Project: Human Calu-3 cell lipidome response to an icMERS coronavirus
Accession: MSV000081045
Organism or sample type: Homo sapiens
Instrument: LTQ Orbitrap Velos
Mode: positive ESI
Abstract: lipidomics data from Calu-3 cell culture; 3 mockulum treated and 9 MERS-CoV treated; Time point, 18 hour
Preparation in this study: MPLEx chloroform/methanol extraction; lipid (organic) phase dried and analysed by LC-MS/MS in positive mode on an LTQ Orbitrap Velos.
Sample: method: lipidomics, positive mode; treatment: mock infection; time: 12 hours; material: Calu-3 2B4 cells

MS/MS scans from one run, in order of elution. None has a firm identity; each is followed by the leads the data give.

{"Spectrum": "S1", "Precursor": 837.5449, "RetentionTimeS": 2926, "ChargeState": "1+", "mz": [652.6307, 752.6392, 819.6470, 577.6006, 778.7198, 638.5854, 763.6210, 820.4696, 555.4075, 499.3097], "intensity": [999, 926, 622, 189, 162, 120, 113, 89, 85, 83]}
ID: Tentative composition C43H82O13P+. This ion alone may not settle the call. Some main peaks are unassigned, so the spectrum may be mixed.

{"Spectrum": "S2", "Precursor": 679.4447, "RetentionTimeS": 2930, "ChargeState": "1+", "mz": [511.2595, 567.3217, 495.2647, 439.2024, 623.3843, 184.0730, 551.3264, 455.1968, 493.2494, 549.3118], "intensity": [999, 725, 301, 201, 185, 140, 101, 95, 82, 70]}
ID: Tentative composition C42H64O5P+. Confidence 0.53.
Fragment ions: 439.2024 = C26H32O4P+; 455.1968 = C26H32O5P+; 493.2494 = C30H38O4P+; 495.2647 = C30H40O4P+; 511.2595 = C30H40O5P+; 549.3118 = C34H46O4P+; 551.3264 = C34H48O4P+; 567.3217 = C34H48O5P+; 623.3843 = C38H56O5P+ loss of C4H8
Possible structures for C42H63O5P [M+H]+ (probability): CC(C)(C)c1ccc(OP(=O)(Oc2ccc(C(C)(C)C)cc2C(C)(C)C)Oc2ccc(C(C)(C)CO)cc2C(C)(C)C)c(C(C)(C)C)c1 (in silico): 0.14; other: 0.86

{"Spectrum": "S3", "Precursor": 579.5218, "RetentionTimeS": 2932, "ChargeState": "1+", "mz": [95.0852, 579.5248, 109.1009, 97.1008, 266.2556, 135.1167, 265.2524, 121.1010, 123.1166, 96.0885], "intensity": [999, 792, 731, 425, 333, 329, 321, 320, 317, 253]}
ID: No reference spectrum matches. Tentative formulas, best first: C39H67N2O+ (67% of fragment height). Low-mass fragments fit 135.1167 C10H15+, 123.1166 C9H15+, 121.1010 C9H13+, 109.1009 C8H13+, 97.1008 C7H13+, 95.0852 C7H11+.

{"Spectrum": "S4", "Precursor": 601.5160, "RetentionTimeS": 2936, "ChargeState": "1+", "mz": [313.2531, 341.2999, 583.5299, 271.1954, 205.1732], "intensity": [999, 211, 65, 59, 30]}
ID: Tentative composition C39H69O4+.
Fragment ions: 313.2531 = C22H33O+

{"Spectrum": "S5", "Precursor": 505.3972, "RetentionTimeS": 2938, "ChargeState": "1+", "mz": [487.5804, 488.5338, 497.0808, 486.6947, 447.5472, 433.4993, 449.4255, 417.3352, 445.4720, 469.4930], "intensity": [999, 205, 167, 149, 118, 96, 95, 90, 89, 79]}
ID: Likely siloxane background ion. A better scan would help confirm this. Confidence 0.93.

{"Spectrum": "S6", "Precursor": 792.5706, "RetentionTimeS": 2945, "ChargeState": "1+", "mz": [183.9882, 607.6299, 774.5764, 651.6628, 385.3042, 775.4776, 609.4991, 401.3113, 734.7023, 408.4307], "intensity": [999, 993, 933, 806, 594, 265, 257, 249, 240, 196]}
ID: Tentative composition C42H83NO10P+.

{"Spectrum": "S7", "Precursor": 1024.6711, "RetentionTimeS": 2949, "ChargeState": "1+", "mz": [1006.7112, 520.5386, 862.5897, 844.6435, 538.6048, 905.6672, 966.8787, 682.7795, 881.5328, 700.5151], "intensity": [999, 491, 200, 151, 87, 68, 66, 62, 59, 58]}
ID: Tentative composition C52H98NO18+. A better scan would help confirm this. Some main peaks are unassigned, so the spectrum may be mixed.

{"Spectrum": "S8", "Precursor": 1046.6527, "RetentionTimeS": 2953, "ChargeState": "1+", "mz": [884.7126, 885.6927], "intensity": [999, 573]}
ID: Tentative composition C52H97NNaO18+. This ion alone may not settle the call.

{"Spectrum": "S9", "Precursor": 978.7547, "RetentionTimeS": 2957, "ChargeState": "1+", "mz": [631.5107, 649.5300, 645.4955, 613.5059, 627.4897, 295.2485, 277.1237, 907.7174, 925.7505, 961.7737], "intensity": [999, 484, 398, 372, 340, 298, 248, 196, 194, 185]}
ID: Tentative composition C57H104NO11+. A better scan would help confirm this.

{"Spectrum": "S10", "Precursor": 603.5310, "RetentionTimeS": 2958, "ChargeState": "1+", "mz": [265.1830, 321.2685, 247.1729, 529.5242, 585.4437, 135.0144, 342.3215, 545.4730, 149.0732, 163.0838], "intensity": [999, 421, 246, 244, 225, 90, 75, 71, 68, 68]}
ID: The ion is C39H71O4+. A better scan would help confirm this.

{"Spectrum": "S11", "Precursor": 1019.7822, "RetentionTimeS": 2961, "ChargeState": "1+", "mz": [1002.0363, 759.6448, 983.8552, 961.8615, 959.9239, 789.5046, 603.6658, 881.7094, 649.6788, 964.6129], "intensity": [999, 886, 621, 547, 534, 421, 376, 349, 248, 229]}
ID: Tentative composition C59H107N2O11+. This ion alone may not settle the call.

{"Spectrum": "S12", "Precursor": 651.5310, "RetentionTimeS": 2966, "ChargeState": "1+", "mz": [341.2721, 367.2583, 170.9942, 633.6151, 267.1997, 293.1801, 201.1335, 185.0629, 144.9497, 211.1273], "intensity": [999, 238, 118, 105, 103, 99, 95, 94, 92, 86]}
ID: Tentative composition C43H71O4+. A better scan would help confirm this. Some main peaks are unassigned, so the spectrum may be mixed.

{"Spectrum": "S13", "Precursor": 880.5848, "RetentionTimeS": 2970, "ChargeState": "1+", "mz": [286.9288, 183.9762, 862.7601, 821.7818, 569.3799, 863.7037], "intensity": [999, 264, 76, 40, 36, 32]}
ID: Tentative composition C45H87NO13P+. This ion alone may not settle the call.

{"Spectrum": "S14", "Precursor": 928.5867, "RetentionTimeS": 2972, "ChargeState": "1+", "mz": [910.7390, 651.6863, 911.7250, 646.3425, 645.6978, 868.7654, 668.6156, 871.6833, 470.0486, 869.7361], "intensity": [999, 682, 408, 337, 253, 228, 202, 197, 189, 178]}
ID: Tentative composition C49H87NO13P+.

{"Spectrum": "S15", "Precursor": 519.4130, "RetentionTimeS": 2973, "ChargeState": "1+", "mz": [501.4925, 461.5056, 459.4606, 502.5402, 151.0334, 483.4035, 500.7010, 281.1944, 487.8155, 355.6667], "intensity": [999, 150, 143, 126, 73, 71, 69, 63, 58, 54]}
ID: Tentative composition C31H55N2O4+. A better scan would help confirm this.

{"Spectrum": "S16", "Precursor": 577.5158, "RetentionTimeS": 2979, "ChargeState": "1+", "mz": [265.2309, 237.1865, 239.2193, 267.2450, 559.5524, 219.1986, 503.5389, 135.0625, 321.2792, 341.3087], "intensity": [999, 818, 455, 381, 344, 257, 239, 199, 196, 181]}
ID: The ion is C37H69O4+. A better scan would help confirm this.

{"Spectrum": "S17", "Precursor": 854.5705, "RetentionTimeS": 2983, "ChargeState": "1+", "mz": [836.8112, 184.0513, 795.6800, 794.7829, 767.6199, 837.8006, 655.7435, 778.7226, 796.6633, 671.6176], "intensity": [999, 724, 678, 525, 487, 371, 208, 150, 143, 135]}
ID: Tentative composition C43H85NO13P+. Some main peaks are unassigned, so the spectrum may be mixed.

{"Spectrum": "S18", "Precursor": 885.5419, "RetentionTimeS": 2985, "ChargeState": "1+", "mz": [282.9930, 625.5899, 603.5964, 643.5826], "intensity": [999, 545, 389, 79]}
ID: Tentative composition C45H83NaO13P+. A better scan would help confirm this.

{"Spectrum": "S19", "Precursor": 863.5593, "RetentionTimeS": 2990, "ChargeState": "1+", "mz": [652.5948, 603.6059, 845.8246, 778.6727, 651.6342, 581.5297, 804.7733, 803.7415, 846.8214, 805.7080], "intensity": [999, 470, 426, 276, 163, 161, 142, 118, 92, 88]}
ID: Tentative composition C45H84O13P+. This ion alone may not settle the call.

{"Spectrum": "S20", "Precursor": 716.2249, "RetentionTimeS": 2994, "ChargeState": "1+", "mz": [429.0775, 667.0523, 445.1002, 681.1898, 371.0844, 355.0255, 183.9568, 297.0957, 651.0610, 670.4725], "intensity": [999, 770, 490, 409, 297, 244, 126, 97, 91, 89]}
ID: Likely siloxane background ion. A better scan would help confirm this. Confidence 0.93.

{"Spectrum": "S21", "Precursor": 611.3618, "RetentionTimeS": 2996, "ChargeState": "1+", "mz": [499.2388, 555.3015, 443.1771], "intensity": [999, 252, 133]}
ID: Tentative composition C40H52O3P+. Likely class: Benzene and substituted derivatives. Confidence 0.66.
Fragment ions: 443.1771 = C28H28O3P+; 499.2388 = C32H36O3P+; 555.3015 = C36H44O3P+ loss of C4H8
Possible structures for C40H51O3P [M+H]+ (probability): CC(C)(C)c1ccc(OP(Oc2ccc(-c3ccccc3)cc2)Oc2ccc(C(C)(C)C)cc2C(C)(C)C)c(C(C)(C)C)c1 (in silico): 0.10; other: 0.90

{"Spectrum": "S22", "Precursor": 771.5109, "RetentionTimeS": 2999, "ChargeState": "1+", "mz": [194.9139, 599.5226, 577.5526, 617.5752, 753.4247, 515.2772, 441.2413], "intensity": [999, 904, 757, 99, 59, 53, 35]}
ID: Tentative composition C40H77NaO10P+. This ion alone may not settle the call. Confidence 0.68.
Fragment ions: 599.5226 = C36H71O6+

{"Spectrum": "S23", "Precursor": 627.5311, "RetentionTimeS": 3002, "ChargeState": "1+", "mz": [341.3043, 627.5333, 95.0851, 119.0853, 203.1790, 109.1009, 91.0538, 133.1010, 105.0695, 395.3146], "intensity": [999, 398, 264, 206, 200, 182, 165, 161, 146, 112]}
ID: Tentative composition C41H71O4+.
Fragment ions: 91.0538 = C7H7+; 95.0851 = C7H11+; 105.0695 = C8H9+; 109.1009 = C8H13+; 119.0853 = C9H11+; 133.1010 = C10H13+; 203.1790 = C15H23+; 341.3043 = C21H41O3+; 395.3146 = C24H43O4+; 627.5333 = C41H71O4+ (precursor)

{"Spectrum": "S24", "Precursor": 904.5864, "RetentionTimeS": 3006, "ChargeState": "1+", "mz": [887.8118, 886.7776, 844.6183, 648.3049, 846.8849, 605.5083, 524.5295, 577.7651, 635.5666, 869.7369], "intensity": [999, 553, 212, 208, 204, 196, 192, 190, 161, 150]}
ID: Tentative composition C47H87NO13P+. Some main peaks are unassigned, so the spectrum may be mixed.

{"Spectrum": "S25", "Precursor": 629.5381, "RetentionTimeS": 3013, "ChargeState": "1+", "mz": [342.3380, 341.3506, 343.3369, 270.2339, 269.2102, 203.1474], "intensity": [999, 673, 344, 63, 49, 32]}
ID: Tentative composition C41H71O4+. The selected precursor is its M+2 isotope peak.

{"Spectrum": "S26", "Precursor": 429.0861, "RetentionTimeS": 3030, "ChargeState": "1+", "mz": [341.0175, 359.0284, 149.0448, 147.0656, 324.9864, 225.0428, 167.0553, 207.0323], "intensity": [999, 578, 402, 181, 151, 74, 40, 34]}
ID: Likely siloxane background ion. Confidence 0.95.

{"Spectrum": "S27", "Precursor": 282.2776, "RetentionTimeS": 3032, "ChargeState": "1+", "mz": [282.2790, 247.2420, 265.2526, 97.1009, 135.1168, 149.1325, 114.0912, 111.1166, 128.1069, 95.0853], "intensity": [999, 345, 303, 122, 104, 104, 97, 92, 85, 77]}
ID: A weak lead: FA 18:1 amide, C18H35NO, [M+H]+. Confidence 0.61.
Fragment ions: 95.0853 = C7H11+; 97.1009 = C7H13+; 111.1166 = C8H15+; 114.0912 = C6H12NO+; 128.1069 = C7H14NO+; 135.1168 = C10H15+; 149.1325 = C11H17+; 247.2420 = C18H31+ loss of H2O + NH3; 265.2526 = C18H33O+ loss of NH3; 282.2790 = C18H36NO+ (precursor)

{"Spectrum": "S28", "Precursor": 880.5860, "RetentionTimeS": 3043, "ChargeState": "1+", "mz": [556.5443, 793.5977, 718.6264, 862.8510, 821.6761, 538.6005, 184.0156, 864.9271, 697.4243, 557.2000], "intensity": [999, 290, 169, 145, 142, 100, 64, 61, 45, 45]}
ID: Tentative composition C45H87NO13P+. Confidence 0.68.
Fragment ions: 184.0156 = C7H7NO3P+; 556.5443 = C38H70NO+; 793.5977 = C43H86O10P+ loss of C2HNO3

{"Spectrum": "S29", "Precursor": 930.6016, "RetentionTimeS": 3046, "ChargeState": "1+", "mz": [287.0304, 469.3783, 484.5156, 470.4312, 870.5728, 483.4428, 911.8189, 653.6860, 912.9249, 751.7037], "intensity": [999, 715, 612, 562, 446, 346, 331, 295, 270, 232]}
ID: Tentative composition C49H89NO13P+.

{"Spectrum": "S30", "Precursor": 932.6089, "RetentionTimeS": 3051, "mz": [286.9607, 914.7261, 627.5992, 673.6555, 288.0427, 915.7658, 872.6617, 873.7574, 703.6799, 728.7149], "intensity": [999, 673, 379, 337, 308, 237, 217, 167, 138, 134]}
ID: Tentative composition C49H89NO13P+. The selected precursor is its M+2 isotope peak. Confidence 0.65.

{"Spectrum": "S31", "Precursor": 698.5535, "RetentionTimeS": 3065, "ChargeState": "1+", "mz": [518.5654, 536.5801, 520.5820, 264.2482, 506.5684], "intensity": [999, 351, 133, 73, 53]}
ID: Ion C40H76NO8+, likely [M+H]+ of C40H75NO8; structure open. A better scan would help confirm this. Confidence 0.90.
Fragment ions: 518.5654 = C36H72N+; 520.5820 = C36H74N+

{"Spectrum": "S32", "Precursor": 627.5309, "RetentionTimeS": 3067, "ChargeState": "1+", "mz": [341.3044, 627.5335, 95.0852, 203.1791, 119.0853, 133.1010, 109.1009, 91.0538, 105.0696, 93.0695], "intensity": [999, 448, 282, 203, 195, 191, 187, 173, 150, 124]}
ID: Tentative composition C41H71O4+.
Fragment ions: 91.0538 = C7H7+; 93.0695 = C7H9+; 95.0852 = C7H11+; 105.0696 = C8H9+; 109.1009 = C8H13+; 119.0853 = C9H11+; 133.1010 = C10H13+; 203.1791 = C15H23+; 341.3044 = C21H41O3+; 627.5335 = C41H71O4+ (precursor)

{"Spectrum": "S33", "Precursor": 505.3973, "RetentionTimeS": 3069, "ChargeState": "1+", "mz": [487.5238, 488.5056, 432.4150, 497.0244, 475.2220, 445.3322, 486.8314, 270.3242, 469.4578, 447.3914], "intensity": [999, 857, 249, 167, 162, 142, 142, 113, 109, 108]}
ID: The ion is C30H53N2O4+. A better scan would help confirm this. Some main peaks are unassigned, so the spectrum may be mixed.

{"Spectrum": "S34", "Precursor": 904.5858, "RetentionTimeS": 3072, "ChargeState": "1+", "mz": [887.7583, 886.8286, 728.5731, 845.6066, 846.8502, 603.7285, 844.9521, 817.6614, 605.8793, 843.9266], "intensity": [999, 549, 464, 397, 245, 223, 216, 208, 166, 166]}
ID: Tentative composition C47H87NO13P+. Some main peaks are unassigned, so the spectrum may be mixed.
